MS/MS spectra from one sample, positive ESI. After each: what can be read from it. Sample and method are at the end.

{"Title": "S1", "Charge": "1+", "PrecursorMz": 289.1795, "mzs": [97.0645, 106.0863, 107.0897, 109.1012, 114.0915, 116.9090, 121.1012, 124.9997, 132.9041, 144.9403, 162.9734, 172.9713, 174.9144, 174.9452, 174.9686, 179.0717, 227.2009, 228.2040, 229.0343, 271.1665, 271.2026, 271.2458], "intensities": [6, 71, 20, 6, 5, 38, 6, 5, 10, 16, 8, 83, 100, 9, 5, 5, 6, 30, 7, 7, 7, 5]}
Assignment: Ion formula probably C18H25O3+. The call may need more than this one scan. Some main peaks are unassigned, so the spectrum may be mixed. Elutes at 77.9 min.

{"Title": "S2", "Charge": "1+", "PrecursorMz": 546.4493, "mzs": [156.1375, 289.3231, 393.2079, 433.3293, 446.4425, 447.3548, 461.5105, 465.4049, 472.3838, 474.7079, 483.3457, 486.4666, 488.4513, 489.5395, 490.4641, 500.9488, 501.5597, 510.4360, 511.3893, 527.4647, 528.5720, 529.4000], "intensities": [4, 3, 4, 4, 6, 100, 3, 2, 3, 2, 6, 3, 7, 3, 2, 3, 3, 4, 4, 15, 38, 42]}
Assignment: Ion formula probably C34H60NO4+. Some main peaks are unassigned, so the spectrum may be mixed. Elutes at 69.8 min.

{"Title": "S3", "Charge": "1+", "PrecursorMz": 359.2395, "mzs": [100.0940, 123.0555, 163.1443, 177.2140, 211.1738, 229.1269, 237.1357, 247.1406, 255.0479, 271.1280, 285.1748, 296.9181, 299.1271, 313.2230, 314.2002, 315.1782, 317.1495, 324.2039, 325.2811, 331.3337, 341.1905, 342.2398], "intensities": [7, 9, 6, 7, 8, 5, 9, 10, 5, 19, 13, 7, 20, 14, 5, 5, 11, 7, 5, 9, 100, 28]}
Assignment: Fragments with one fitting formula: 163.1443 C7H19N2O2+, 123.0555 C6H7N2O+. Elutes at 80.1 min.

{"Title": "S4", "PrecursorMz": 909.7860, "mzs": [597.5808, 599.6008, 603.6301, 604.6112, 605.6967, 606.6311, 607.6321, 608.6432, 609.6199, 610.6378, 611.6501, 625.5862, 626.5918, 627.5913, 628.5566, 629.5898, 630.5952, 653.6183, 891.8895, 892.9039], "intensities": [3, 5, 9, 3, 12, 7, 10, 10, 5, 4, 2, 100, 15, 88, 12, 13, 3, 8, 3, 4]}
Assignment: Ion formula probably C57H106NaO6+. Elutes at 71.9 min.
Peak formulas, by exact mass: 605.6967 C43H89+; 609.6199 C40H81O3+; 625.5862 C41H78NaO2+; 627.5913 C39H79O5+; 653.6183 C43H82NaO2+

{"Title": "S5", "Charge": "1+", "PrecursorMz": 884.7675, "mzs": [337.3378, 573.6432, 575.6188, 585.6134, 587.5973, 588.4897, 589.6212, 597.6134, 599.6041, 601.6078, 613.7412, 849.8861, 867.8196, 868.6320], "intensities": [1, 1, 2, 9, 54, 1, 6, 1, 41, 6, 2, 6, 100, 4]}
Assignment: Ion formula probably C56H102NO6+. Some main peaks are unassigned, so the spectrum may be mixed. Elutes at 69.1 min.

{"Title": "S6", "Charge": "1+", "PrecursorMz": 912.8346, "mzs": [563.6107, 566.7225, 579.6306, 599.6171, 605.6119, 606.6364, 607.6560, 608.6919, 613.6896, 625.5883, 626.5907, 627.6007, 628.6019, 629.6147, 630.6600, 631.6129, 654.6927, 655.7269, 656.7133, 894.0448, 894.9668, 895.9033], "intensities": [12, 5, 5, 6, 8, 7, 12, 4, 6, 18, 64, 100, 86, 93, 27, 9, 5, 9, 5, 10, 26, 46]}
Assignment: Ion formula probably C59H110NO5+. Elutes at 71.8 min.

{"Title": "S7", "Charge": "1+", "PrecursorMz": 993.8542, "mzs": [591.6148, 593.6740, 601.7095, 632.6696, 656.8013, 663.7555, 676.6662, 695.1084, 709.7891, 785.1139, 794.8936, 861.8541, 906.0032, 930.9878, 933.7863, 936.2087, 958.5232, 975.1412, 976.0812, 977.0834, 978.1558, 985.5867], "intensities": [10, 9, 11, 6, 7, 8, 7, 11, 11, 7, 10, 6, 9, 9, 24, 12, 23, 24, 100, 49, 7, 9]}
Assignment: Ion formula probably C63H113N2O6+. Another ion of the same compound would help confirm this. Elutes at 70.7 min.

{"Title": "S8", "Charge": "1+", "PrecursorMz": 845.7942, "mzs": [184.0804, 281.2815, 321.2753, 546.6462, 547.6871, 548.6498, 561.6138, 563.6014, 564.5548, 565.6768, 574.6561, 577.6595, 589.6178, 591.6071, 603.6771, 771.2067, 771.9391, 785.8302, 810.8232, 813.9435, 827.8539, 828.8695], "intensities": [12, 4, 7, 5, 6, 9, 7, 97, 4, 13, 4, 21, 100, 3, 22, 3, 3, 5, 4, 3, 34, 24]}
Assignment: Ion formula probably C55H105O5+. Another ion of the same compound would help confirm this. Elutes at 72.3 min.

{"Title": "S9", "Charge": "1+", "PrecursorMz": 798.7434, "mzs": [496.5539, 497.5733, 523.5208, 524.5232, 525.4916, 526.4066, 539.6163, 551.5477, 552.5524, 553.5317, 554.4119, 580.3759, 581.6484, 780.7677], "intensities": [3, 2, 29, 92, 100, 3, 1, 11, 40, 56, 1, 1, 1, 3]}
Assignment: Composition C49H98NO6+; not identified further. What was isolated is the M+2 isotope of that ion. Elutes at 70.0 min.

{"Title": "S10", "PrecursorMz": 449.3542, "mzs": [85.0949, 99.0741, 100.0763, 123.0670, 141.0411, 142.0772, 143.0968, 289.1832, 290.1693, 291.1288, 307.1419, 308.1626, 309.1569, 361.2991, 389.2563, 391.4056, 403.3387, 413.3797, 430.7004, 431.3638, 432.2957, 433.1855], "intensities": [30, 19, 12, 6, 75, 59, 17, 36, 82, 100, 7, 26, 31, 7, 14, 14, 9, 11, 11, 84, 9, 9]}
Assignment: Mass differences fit HCl to 413.3797. Fragments with one fitting formula: 100.0763 C5H10NO+. Elutes at 82.6 min.

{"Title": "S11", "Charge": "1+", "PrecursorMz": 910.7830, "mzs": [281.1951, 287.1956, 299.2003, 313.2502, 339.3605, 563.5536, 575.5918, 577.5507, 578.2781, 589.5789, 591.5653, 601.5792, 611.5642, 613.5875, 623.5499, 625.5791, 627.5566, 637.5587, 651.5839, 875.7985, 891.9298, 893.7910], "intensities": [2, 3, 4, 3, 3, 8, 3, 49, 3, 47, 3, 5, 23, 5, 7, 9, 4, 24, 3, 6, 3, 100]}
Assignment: Ion formula probably C58H104NO6+. Elutes at 69.8 min.

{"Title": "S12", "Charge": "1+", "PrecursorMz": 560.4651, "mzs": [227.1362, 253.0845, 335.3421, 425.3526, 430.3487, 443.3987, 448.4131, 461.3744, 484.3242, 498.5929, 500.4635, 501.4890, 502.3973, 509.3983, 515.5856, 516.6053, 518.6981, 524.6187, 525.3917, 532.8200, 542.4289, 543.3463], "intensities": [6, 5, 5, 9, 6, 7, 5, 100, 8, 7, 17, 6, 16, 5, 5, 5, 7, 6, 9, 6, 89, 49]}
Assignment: Ion formula probably C35H62NO4+. This scan alone may not settle the call. Elutes at 79.3 min.

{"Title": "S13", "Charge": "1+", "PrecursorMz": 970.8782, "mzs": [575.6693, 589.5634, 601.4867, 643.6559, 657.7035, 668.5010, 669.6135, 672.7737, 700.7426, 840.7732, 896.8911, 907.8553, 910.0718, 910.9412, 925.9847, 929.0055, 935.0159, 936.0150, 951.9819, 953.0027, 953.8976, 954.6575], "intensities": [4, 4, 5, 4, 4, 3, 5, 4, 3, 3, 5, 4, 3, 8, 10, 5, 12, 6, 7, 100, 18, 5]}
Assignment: Ion formula probably C62H116NO6+. Elutes at 70.7 min.

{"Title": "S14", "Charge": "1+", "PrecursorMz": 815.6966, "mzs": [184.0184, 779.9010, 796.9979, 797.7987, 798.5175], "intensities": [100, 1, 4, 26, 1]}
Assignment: Ion formula probably C47H96N2O6P+. Elutes at 71.5 min.

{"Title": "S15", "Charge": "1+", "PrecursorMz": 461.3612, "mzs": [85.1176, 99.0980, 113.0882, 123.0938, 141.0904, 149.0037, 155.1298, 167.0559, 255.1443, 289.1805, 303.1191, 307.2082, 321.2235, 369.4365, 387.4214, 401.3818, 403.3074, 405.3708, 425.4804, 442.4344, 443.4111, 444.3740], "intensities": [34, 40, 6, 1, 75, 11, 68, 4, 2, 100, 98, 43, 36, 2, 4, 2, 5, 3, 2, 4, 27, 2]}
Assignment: Ion formula probably C29H49O4+. Some main peaks are unassigned, so the spectrum may be mixed. Elutes at 69.8 min.

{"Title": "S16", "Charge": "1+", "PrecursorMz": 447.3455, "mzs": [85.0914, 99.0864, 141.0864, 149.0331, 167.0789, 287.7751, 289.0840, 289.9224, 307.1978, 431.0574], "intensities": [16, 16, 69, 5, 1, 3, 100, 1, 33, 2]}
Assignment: Ion formula probably C28H47O4+. Some main peaks are unassigned, so the spectrum may be mixed. Elutes at 77.3 min.

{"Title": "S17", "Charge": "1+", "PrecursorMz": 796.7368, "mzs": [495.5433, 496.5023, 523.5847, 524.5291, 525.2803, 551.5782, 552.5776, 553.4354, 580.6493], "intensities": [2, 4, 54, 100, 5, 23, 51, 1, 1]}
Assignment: Ion formula probably C49H98NO6+. Elutes at 70.1 min.

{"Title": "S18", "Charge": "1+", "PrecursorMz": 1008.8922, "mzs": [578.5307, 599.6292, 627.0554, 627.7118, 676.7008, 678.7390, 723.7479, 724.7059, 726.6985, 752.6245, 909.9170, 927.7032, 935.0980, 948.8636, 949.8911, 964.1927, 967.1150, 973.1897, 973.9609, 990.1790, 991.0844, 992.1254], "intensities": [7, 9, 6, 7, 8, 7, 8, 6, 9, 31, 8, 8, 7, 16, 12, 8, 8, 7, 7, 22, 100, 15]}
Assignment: Ion formula probably C65H118NO6+. Elutes at 70.7 min.

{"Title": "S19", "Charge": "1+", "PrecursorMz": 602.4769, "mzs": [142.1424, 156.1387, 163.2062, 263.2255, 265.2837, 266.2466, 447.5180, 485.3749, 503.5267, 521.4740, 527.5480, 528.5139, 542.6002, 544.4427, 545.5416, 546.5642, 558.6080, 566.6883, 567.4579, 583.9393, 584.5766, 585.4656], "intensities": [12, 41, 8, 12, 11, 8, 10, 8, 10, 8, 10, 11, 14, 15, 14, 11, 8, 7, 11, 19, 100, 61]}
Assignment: Ion formula probably C37H64NO5+. Elutes at 73.4 min.

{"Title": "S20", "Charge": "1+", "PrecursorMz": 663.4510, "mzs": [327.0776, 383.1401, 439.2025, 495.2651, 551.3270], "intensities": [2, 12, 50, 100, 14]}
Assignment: Likely Tris(2,4-di-tert-butylphenyl)phosphate, CC(C)(C)c1ccc(OP(=O)(Oc2ccc(C(C)(C)C)cc2C(C)(C)C)Oc2ccc(C(C)(C)C)cc2C(C)(C)C)c(C(C)(C)C)c1 or a close isomer (C42H63O4P, [M+H]+). Elutes at 71.2 min.
Peak formulas, by exact mass: 383.1401 C22H24O4P+; 439.2025 C26H32O4P+; 495.2651 C30H40O4P+; 551.3270 C34H48O4P+
Chance of each structure for C42H63O4P [M+H]+: Tris(2,4-di-tert-butylphenyl)phosphate, CC(C)(C)c1ccc(OP(=O)(Oc2ccc(C(C)(C)C)cc2C(C)(C)C)Oc2ccc(C(C)(C)C)cc2C(C)(C)C)c(C(C)(C)C)c1 43%; tris(3,5-ditert-butylphenyl) phosphate, CC(C)(C)c1cc(OP(=O)(Oc2cc(C(C)(C)C)cc(C(C)(C)C)c2)Oc2cc(C(C)(C)C)cc(C(C)(C)C)c2)cc(C(C)(C)C)c1 3%; something else 54%

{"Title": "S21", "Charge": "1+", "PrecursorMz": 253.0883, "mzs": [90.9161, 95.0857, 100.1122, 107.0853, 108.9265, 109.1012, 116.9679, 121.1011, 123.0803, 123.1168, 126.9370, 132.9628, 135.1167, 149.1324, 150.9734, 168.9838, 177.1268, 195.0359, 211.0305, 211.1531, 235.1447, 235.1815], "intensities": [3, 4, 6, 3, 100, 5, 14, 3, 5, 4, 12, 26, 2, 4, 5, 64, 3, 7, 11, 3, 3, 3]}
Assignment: Fragments with one fitting formula: 109.1012 C8H13+. Elutes at 80.5 min.

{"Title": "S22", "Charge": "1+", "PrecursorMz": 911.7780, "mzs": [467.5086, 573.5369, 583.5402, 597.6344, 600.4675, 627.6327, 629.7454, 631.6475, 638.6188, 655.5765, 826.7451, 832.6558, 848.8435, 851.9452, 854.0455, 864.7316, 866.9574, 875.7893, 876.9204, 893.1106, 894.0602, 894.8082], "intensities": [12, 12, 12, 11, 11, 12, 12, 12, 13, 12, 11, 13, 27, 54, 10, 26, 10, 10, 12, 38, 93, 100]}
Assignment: Ion formula probably C57H103N2O6+. Another ion of the same compound would help confirm this. Elutes at 68.6 min.

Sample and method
Species: Mus musculus
Mass spectrometer: LTQ Orbitrap Velos Pro
Material: lung
Method: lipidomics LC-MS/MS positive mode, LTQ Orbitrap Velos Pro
Time: 1 days
Project: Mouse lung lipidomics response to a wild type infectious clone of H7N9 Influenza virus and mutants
Tags: omics, lipidomics, H7N9
